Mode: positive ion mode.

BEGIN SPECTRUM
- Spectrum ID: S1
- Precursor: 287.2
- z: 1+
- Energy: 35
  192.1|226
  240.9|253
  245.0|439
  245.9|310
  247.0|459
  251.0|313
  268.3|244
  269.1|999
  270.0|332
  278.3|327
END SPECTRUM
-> Tentative composition C18H23O3+. The call may need more than this one scan. Eluted at 8.1 min.

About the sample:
Study organism: Lotus japonicus
Acquired on: LTQ-FT (Thermo Fisher Scientific)
Sample metadata: organism: Lotus japonicus; ecotype: B-129; tissue: stem
Study: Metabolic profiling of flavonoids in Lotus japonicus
